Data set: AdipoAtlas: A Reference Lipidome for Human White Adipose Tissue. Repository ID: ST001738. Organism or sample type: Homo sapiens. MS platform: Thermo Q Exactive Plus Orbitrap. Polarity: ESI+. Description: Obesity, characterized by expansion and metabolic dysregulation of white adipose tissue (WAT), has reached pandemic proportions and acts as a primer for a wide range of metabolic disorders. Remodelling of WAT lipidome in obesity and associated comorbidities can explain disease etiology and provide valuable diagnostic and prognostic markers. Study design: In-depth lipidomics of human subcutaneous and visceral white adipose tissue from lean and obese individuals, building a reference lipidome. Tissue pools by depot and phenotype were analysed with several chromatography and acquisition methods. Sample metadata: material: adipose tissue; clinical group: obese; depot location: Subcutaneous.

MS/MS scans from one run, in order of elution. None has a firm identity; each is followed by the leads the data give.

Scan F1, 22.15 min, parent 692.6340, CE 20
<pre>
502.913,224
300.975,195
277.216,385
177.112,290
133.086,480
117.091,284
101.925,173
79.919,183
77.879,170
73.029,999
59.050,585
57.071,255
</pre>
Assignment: Best ion formula, uncertain: C47H82NO2+.
Peaks: 277.216 = C18H29O2+ | 117.091 = C6H13O2+ | 73.029 = C3H5O2+ | 59.050 = C3H7O+ | 57.071 = C4H9+

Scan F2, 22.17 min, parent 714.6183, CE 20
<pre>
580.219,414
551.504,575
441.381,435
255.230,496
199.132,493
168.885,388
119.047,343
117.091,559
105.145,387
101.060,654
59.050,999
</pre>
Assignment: Best ion formula, uncertain: C47H81NNaO2+. Another ion of the same compound would help confirm this.
Peaks: 255.230 = C16H31O2+ | 119.047 = C6H8NaO+ | 117.091 = C6H13O2+ | 101.060 = C5H9O2+ | 59.050 = C3H7O+

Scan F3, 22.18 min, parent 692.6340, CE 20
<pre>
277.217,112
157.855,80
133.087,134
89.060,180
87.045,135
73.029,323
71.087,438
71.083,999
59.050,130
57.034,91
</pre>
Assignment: Best ion formula, uncertain: C47H82NO2+. A better scan would help confirm this. Much of the strong signal is not assigned to this ion.

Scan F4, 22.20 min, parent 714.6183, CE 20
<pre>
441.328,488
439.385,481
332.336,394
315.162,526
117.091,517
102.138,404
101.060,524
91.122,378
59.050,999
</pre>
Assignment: Best ion formula, uncertain: C47H81NNaO2+. Another ion of the same compound would help confirm this.
Peaks: 117.091 = C6H13O2+ | 101.060 = C5H9O2+ | 59.050 = C3H7O+

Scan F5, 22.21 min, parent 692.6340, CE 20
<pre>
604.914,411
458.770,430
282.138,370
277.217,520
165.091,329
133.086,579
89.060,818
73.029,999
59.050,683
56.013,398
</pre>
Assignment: Best ion formula, uncertain: C47H82NO2+. A better scan would help confirm this.
Peaks: 277.217 = C18H29O2+ | 165.091 = C10H13O2+ | 73.029 = C3H5O2+ | 59.050 = C3H7O+

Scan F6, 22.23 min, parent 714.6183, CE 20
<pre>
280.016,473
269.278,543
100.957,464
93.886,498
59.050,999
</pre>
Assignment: Best ion formula, uncertain: C47H81NNaO2+. Another ion of the same compound would help confirm this. Much of the strong signal is not assigned to this ion.

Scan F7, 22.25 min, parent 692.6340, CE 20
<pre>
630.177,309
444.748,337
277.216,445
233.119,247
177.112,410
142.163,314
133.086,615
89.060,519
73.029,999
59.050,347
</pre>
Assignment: Best ion formula, uncertain: C47H82NO2+.
Peaks: 277.216 = C18H29O2+ | 73.029 = C3H5O2+ | 59.050 = C3H7O+

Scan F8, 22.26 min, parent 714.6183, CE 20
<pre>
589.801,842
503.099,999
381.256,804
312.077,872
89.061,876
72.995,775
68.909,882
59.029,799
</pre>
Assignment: Best ion formula, uncertain: C47H81NNaO2+. Another ion of the same compound would help confirm this. Much of the strong signal is not assigned to this ion.

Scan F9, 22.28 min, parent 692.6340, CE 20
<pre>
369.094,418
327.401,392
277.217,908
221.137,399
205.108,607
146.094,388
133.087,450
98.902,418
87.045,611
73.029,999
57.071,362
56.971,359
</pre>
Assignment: Best ion formula, uncertain: C47H82NO2+. A better scan would help confirm this.
Peaks: 277.217 = C18H29O2+ | 87.045 = C4H7O2+ | 73.029 = C3H5O2+ | 57.071 = C4H9+

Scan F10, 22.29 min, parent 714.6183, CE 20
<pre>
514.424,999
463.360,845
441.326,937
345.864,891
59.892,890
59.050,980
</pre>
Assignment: Best ion formula, uncertain: C47H81NNaO2+. Another ion of the same compound would help confirm this. Much of the strong signal is not assigned to this ion.

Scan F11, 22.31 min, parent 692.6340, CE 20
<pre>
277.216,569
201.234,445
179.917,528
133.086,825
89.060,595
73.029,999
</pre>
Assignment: Best ion formula, uncertain: C47H82NO2+. A better scan would help confirm this.
Peaks: 277.216 = C18H29O2+ | 73.029 = C3H5O2+
Structure candidates for C47H78O2 [M+NH4]+, most likely first: CCCCCC=CCC=CCC=CCCCCC(=O)OC1CCC2(C)C(=CCC3C2CCC2(C)C(C(C)CCC(CC)C(C)C)CCC32)C1 0.06 | not listed 0.94

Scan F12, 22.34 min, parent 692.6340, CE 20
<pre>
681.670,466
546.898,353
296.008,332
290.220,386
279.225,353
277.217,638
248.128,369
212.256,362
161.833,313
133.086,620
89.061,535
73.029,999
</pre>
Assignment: Best ion formula, uncertain: C47H82NO2+. A better scan would help confirm this. Much of the strong signal is not assigned to this ion.

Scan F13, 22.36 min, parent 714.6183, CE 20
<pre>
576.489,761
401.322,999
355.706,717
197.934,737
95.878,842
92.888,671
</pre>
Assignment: Best ion formula, uncertain: C47H81NNaO2+. Another ion of the same compound would help confirm this. Much of the strong signal is not assigned to this ion.

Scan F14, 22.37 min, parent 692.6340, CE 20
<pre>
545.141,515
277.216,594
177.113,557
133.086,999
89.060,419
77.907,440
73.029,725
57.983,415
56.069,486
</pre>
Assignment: Best ion formula, uncertain: C47H82NO2+. A better scan would help confirm this. Much of the strong signal is not assigned to this ion.

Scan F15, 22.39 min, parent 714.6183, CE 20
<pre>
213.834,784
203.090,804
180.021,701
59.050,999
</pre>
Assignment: Best ion formula, uncertain: C47H81NNaO2+. Another ion of the same compound would help confirm this.
Peaks: 59.050 = C3H7O+

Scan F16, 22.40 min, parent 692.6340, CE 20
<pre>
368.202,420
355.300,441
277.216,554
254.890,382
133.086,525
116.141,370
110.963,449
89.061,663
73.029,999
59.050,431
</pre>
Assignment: Best ion formula, uncertain: C47H82NO2+. A better scan would help confirm this.
Peaks: 355.300 = C25H39O+ | 277.216 = C18H29O2+ | 73.029 = C3H5O2+ | 59.050 = C3H7O+
Structure candidates for C47H78O2 [M+NH4]+, most likely first: CCCCCC=CCC=CCC=CCCCCC(=O)OC1CCC2(C)C(=CCC3C2CCC2(C)C(C(C)CCC(CC)C(C)C)CCC32)C1 0.06 | not listed 0.94

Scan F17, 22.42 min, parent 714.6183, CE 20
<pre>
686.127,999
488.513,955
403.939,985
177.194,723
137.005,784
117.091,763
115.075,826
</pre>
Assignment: Best ion formula, uncertain: C47H81NNaO2+. Another ion of the same compound would help confirm this. Much of the strong signal is not assigned to this ion.

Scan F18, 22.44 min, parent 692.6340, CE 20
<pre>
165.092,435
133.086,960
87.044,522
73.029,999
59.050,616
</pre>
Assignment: Best ion formula, uncertain: C47H82NO2+. A better scan would help confirm this.
Peaks: 165.092 = C10H13O2+ | 87.044 = C4H7O2+ | 73.029 = C3H5O2+ | 59.050 = C3H7O+
Structure candidates for C47H78O2 [M+NH4]+, most likely first: CCCCCC=CCC=CCC=CCCCCC(=O)OC1CCC2(C)C(=CCC3C2CCC2(C)C(C(C)CCC(CC)C(C)C)CCC32)C1 0.06 | not listed 0.94

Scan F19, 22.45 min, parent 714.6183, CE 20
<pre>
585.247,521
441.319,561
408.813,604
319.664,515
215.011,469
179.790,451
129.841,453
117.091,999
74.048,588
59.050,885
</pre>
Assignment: Best ion formula, uncertain: C47H81NNaO2+. Another ion of the same compound would help confirm this. Much of the strong signal is not assigned to this ion.
